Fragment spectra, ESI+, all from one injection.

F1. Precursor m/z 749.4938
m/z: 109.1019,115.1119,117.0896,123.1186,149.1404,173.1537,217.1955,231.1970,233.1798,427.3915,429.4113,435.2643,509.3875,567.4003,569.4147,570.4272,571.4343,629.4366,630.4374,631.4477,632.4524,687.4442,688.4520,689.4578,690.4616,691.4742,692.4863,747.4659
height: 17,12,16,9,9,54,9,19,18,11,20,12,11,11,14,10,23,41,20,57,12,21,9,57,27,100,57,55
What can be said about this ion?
By mass alone: 149.1404 C5H17N4O+, 123.1186 C9H15+, 109.1019 C8H13+. Retention 12.2 min.

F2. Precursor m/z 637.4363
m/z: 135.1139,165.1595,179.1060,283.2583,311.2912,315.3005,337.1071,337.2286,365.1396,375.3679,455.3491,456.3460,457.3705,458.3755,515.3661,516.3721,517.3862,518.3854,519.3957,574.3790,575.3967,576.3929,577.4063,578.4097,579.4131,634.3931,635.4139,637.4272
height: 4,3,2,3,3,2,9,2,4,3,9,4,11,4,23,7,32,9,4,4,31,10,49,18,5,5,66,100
ion: -,-,-,-,-,-,-,-,-,-,C28H48NaO3+,-,C28H50NaO3+,-,C30H52NaO5+,-,-,-,-,-,-,-,C32H58NaO7+ (C2H4O2 lost),-,-,-,-,C34H62NaO9+ precursor
What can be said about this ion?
Best ion formula, uncertain: C34H62NaO9+. Retention 12.1 min.

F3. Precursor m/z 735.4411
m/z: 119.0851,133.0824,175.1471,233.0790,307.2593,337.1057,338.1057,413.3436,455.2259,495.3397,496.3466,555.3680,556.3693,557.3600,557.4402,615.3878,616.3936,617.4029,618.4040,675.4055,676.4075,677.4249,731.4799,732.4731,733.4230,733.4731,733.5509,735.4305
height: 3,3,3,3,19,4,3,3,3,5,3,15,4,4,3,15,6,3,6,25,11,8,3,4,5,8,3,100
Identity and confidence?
No confident match or formula. Retention 12.2 min.

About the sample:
Study organism: Colostethus panamansis
Mass spectrometer: maXis
Study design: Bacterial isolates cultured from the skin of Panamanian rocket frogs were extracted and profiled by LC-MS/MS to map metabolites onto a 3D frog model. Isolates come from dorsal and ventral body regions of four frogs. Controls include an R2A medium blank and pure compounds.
This injection: medium: R2A broth; extract: ethyl acetate; setting: ventral skin
Project: 3D molecular cartography of the Panamanian rocket frog Colostethus panamansis (Dendrobatidae)
